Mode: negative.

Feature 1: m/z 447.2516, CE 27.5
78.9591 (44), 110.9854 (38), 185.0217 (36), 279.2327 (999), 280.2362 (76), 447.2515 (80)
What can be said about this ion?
[M-H]- of C22H41O7P; a weak lead is CCCCCC=CCC=CCCCCCCCC(=O)OCC(O)COP(=O)(O)OC or something close to it. Confidence 0.56.
Annotated peaks: 78.9591 = O3P-; 279.2327 = C18H31O2- (C4H9O5P lost); 447.2515 = C22H40O7P- precursor
Structure candidates for C22H41O7P [M-H]-, most likely first: CCCCCC=CCC=CCCCCCCCC(=O)OCC(O)COP(=O)(O)OC, p=0.56; CCCCCC=CCC=CCCCCCCCC(=O)OC(CO)COP(=O)(O)OC (in silico), p=0.06; none of these, p=0.38

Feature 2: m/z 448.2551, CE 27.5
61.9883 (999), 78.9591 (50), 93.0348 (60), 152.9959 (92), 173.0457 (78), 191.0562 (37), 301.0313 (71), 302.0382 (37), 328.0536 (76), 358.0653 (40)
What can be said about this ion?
Candidate ion formulas, none certain: C21H38NO9- (43% of fragment height). Assuming C21H38NO9-: main product ions: 173.0457 C7H9O5-, 93.0348 C6H5O-.

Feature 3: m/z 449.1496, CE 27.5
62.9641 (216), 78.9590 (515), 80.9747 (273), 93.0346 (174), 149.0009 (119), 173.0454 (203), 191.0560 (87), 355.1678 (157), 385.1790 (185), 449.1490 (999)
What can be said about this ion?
Tentative composition C19H31O8P2-. Confidence 0.70.
Annotated peaks: 78.9590 = O3P-; 80.9747 = H2O3P-; 93.0346 = C6H5O-; 149.0009 = C4H6O4P-; 173.0454 = C7H9O5-; 355.1678 = C18H28O5P- (CH3O3P lost); 449.1490 = C19H31O8P2- precursor

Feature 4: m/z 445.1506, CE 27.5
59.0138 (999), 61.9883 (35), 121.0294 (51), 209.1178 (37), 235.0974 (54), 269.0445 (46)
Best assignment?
Tentative composition C23H25O9-. Confidence 0.64.
Annotated peaks: 59.0138 = C2H3O2-; 121.0294 = C7H5O2-; 235.0974 = C13H15O4-

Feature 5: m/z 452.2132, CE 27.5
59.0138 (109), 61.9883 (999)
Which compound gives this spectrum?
Small ions: 59.0138 C2H3O2-. Candidate ion formulas, none certain: C19H34NO11- (77% of fragment height).

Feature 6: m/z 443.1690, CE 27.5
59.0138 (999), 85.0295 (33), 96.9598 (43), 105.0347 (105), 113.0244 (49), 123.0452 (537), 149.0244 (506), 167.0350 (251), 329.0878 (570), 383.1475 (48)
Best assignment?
Reads as metal adduct ion. Confidence 0.52.

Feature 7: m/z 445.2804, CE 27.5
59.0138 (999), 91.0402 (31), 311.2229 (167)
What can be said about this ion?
Tentative composition C23H41O8-. Confidence 0.73.
Annotated peaks: 59.0138 = C2H3O2-; 311.2229 = C18H31O4- (C5H10O4 lost)

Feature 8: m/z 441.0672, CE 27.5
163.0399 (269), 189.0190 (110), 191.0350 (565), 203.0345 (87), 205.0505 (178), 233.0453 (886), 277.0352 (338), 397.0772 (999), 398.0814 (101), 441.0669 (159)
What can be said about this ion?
Ion C18H17O13-, likely [M-H]- of C18H18O13; structure open. Confidence 0.98.
Annotated peaks: 163.0399 = C9H7O3-; 191.0350 = C10H7O4-; 205.0505 = C11H9O4-; 233.0453 = C12H9O5-; 277.0352 = C13H9O7- (C5H8O6 lost); 441.0669 = C18H17O13- precursor

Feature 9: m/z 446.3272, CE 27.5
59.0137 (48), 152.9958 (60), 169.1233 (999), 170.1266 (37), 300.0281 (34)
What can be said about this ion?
Tentative composition C27H44NO4-. Confidence 0.74.
Annotated peaks: 59.0137 = C2H3O2-; 169.1233 = C10H17O2-

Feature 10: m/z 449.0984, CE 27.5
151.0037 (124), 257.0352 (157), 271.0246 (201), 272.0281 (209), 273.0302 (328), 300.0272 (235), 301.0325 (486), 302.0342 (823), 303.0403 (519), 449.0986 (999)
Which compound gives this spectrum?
Neutral losses: C6H10O4 to 303.0403.

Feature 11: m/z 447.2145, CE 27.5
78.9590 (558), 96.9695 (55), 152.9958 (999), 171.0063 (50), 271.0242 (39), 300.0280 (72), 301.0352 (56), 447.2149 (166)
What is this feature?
Probably LPA 18:3;O, C21H37O8P, as [M-H]-. Confidence 0.80.
Annotated peaks: 78.9590 = O3P-; 96.9695 = H2O4P-; 152.9958 = C3H6O5P-; 171.0063 = C3H8O6P-; 447.2149 = C21H36O8P- precursor

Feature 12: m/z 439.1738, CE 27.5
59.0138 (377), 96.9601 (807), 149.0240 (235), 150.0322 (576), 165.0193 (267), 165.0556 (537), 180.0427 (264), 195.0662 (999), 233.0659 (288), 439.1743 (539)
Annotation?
Small ions: 59.0138 C2H3O2-.

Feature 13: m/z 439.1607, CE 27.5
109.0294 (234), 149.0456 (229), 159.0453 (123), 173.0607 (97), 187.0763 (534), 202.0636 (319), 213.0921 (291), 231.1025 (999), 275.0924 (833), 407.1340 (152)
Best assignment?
Tentative composition C21H27O10-. Confidence 0.83.
Annotated peaks: 109.0294 = C6H5O2-; 149.0456 = C5H9O5-; 159.0453 = C10H7O2-; 173.0607 = C11H9O2-; 187.0763 = C12H11O2-; 202.0636 = C12H10O3-•; 213.0921 = C14H13O2-; 231.1025 = C14H15O3-; 275.0924 = C15H15O5- (C6H12O5 lost)

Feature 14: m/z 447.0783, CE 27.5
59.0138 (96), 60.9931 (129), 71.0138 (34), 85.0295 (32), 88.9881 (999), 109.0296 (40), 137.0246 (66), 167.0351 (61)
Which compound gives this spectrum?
Small ions: 59.0138 C2H3O2-. Candidate ion formulas, none certain: C21H20ClN2O5S- (97% of fragment height).

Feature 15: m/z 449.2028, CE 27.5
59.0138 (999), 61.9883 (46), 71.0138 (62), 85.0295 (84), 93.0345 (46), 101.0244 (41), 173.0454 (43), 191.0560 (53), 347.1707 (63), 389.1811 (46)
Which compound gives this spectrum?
Small ions: 85.0295 C4H5O2-, 71.0138 C3H3O2-, 59.0138 C2H3O2-.

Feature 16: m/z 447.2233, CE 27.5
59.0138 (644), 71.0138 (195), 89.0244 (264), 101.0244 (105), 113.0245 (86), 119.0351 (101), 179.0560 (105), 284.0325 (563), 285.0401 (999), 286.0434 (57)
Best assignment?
The ion is C21H35O10-.

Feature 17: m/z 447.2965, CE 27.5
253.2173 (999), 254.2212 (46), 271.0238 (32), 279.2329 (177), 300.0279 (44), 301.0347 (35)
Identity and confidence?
Tentative composition C23H43O8-. Confidence 0.76.
Annotated peaks: 253.2173 = C16H29O2- (C7H14O6 lost); 279.2329 = C18H31O2- (C5H12O6 lost)

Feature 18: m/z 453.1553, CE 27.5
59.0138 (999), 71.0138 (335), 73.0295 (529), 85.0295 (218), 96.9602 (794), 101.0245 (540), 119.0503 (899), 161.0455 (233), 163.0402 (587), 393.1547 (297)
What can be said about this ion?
Tentative composition C25H25O8-. Confidence 0.68.
Annotated peaks: 59.0138 = C2H3O2-; 71.0138 = C3H3O2-; 73.0295 = C3H5O2-; 85.0295 = C4H5O2-; 101.0245 = C4H5O3-; 119.0503 = C8H7O-; 161.0455 = C6H9O5-; 163.0402 = C9H7O3-

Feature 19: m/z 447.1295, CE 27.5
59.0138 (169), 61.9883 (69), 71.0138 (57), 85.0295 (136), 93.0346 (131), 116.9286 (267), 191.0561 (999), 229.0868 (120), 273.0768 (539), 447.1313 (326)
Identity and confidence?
[M-H]- of C22H24O10; best candidate, uncertain: O=C(OC1CC(O)(C(=O)O)CC(O)C1O)c1c(O)cc(O)cc1CCc1ccc(O)cc1. Confidence 0.52.
Annotated peaks: 59.0138 = C2H3O2-; 71.0138 = C3H3O2-; 85.0295 = C4H5O2-; 93.0346 = C6H5O-; 191.0561 = C7H11O6-; 229.0868 = C14H13O3-; 273.0768 = C15H13O5- (C7H10O5 lost); 447.1313 = C22H23O10- precursor
Structure candidates for C22H24O10 [M-H]-, most likely first: O=C(OC1CC(O)(C(=O)O)CC(O)C1O)c1c(O)cc(O)cc1CCc1ccc(O)cc1, p=0.52; none of these, p=0.48

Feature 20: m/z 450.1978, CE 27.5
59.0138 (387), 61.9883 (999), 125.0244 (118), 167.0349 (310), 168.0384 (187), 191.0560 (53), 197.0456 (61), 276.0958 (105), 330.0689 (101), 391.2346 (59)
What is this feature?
Small ions: 125.0244 C6H5O3-, 59.0138 C2H3O2-.

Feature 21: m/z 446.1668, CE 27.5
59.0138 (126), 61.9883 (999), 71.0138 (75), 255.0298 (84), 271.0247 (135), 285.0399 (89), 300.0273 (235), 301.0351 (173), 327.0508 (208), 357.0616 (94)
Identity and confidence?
Small ions: 71.0138 C3H3O2-, 59.0138 C2H3O2-.

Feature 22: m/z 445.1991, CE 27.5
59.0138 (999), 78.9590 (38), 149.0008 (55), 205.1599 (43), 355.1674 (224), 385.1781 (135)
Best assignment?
Neutral losses: C2H4O2 to 385.1781. Small ions: 59.0138 C2H3O2-.

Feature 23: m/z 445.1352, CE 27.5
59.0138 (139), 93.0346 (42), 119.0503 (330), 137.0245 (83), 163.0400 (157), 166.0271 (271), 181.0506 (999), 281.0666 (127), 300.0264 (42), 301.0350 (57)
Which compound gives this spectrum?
Ion C19H25O12-, likely [M-H]- of C19H26O12; structure open. Confidence 0.72.
Annotated peaks: 59.0138 = C2H3O2-; 93.0346 = C6H5O-; 119.0503 = C8H7O-; 137.0245 = C7H5O3-; 163.0400 = C9H7O3-; 166.0271 = C8H6O4-•; 181.0506 = C9H9O4-; 281.0666 = C13H13O7- (C6H12O5 lost)

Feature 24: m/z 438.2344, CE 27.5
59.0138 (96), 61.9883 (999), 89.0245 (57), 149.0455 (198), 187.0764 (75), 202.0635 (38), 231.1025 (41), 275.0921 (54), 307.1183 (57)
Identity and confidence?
Candidate ion formulas, none certain: C19H36NO10- (86% of fragment height). Assuming C19H36NO10-: fragment formulas: 231.1025 C14H15O3-, 187.0764 C12H11O2-, 149.0455 C5H9O5-, 89.0245 C3H5O3-, 59.0138 C2H3O2-.

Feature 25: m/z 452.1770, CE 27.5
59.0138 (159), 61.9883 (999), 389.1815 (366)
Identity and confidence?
Small ions: 59.0138 C2H3O2-. Candidate ion formulas, none certain: C18H30NO12- (90% of fragment height); C22H32NO5P2- (96% of fragment height).

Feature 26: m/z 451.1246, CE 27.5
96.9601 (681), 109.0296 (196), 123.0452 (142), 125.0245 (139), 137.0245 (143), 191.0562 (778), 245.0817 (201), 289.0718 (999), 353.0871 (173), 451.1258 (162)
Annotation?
[M-H]- of C21H24O11; a weak lead is Catechin 7-O-glucopyranoside, OCC1OC(Oc2cc(O)c3c(c2)OC(c2ccc(O)c(O)c2)C(O)C3)C(O)C(O)C1O or something close to it. Confidence 0.52.
Annotated peaks: 109.0296 = C6H5O2-; 123.0452 = C7H7O2-; 125.0245 = C6H5O3-; 137.0245 = C7H5O3-; 191.0562 = C7H11O6-; 245.0817 = C14H13O4-; 289.0718 = C15H13O6- (C6H10O5 lost); 451.1258 = C21H23O11- precursor
Structure candidates for C21H24O11 [M-H]-, most likely first: Catechin 7-O-glucopyranoside, OCC1OC(Oc2cc(O)c3c(c2)OC(c2ccc(O)c(O)c2)C(O)C3)C(O)C(O)C1O, p=0.38; Catechin-5-O-glucoside, OCC1OC(Oc2cc(O)cc3c2CC(O)C(c2ccc(O)c(O)c2)O3)C(O)C(O)C1O, p=0.14; none of these, p=0.48

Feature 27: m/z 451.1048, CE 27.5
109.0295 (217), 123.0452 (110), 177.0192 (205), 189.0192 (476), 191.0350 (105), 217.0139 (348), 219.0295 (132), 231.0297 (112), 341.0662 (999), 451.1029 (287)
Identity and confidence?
The ion is C24H19O9-. Likely class: Flavonoids. Confidence 1.00.
Annotated peaks: 109.0295 = C6H5O2-; 123.0452 = C7H7O2-; 177.0192 = C9H5O4-; 191.0350 = C10H7O4-; 219.0295 = C11H7O5-; 231.0297 = C12H7O5-; 451.1029 = C24H19O9- precursor

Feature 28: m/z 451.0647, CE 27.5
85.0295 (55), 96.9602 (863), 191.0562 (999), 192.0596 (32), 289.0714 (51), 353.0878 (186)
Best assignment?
Neutral losses: H3PO4 to 353.0878. Small ions: 85.0295 C4H5O2-.

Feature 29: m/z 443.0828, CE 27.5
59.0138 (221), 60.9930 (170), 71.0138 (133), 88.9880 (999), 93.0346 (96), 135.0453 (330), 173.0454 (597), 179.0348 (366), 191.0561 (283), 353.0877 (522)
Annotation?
Candidate ion formulas, none certain: C18H19O13- (91% of fragment height). If right, neutral C18H20O13, [M-H]-. Assuming C18H19O13-: fragments: 353.0877 C16H17O9-, 191.0561 C7H11O6-, 179.0348 C9H7O4-, 173.0454 C7H9O5-, 135.0453 C8H7O2-, 93.0346 C6H5O-, 88.9880 C2HO4-, 71.0138 C3H3O2-, 60.9930 CHO3-, 59.0138 C2H3O2-.

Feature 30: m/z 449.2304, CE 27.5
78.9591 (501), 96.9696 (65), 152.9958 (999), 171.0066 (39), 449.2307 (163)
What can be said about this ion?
Tentatively the lipid LPA 18:2;O (C21H39O8P, [M-H]-). Confidence 0.94.
Annotated peaks: 78.9591 = O3P-; 96.9696 = H2O4P-; 152.9958 = C3H6O5P-; 449.2307 = C21H38O8P- precursor

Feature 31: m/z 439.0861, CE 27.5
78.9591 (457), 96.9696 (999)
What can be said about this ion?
Tentative composition C12H24O15P-. Confidence 0.67.
Annotated peaks: 78.9591 = O3P-; 96.9696 = H2O4P-

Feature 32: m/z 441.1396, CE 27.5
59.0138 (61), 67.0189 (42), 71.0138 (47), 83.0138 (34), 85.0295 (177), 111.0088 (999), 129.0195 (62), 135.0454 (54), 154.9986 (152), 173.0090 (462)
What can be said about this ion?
Candidate ion formulas, none certain: C20H25O11- (93% of fragment height); C14H26N4O10P- (97% of fragment height). If right, neutral C20H26O11, [M-H]-. Assuming C20H25O11-: peaks explained: 173.0090 C6H5O6-, 135.0454 C8H7O2-, 129.0195 C5H5O4-, 111.0088 C5H3O3-, 85.0295 C4H5O2-, 71.0138 C3H3O2-, 67.0189 C4H3O-, 59.0138 C2H3O2-.

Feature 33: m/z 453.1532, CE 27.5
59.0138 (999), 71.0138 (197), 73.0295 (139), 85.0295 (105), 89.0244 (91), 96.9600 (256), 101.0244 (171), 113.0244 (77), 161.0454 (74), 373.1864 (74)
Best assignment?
Small ions: 113.0244 C5H5O3-, 101.0244 C4H5O3-, 89.0244 C3H5O3-, 85.0295 C4H5O2-, 73.0295 C3H5O2-, 71.0138 C3H3O2-, 59.0138 C2H3O2-. Candidate ion formulas, none certain: C21H29N2O5S2- (85% of fragment height).

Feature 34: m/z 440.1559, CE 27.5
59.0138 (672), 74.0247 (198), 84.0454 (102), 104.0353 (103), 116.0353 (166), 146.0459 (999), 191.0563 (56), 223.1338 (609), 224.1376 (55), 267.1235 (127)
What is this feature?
Candidate ion formulas, none certain: C20H26NO10- (89% of fragment height). Assuming C20H26NO10-: peaks explained: 223.1338 C13H19O3-, 191.0563 C7H11O6-, 146.0459 C5H8NO4-, 116.0353 C4H6NO3-, 104.0353 C3H6NO3-, 84.0454 C4H6NO-, 74.0247 C2H4NO2-, 59.0138 C2H3O2-.

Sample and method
Organism listed for the study: Zanthoxylum armatum
Acquired on: Q Exactive
Project: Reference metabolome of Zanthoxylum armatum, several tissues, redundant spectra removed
